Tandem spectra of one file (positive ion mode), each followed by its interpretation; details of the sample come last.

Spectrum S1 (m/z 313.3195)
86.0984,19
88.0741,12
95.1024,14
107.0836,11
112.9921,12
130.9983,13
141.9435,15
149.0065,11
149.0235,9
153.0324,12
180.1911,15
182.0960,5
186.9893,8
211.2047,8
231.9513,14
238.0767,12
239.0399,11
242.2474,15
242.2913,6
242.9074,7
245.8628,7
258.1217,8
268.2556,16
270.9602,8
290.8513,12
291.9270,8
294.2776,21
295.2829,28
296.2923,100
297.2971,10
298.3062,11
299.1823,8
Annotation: Mass differences fit NH3 to 296.2923. Candidate ion formulas, none certain: C19H41N2O+, score 0.52. The first would be C19H40N2O as [M+H]+. Assuming C19H41N2O+: peaks explained: 296.2923 C19H38NO+, 242.2474 C15H32NO+, 211.2047 C14H27O+, 88.0741 C4H10NO+. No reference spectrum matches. Retention 6.3 min.

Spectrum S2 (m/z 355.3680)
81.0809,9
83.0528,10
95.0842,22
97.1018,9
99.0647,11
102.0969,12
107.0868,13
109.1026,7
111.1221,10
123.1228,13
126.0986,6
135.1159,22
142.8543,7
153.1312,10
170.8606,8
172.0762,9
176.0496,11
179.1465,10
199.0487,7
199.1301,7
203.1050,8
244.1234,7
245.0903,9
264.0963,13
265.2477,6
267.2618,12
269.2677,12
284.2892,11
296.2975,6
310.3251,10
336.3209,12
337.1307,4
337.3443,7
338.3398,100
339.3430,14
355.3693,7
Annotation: Ion C22H47N2O+, likely [M+H]+ of C22H46N2O; structure open. Retention 7.5 min.

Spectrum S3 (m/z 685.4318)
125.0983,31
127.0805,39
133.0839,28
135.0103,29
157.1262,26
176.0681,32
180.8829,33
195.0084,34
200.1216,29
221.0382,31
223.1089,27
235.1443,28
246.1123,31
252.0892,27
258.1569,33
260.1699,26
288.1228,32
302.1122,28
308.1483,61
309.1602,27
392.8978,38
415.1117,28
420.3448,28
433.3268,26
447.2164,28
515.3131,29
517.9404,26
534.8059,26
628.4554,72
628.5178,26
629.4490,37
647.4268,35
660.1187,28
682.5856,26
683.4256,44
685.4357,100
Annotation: Ion formula probably C42H63NaO4P+. This ion alone may not settle the call. Retention 10.2 min.

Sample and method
Organism listed for the study: Homo sapiens
MS platform: maXis
Preparation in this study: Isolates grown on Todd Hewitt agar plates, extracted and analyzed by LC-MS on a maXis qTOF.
Medium: Todd Hewitt agar
Material: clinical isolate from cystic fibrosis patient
Project: CF Strains Todd Hewitt Agar
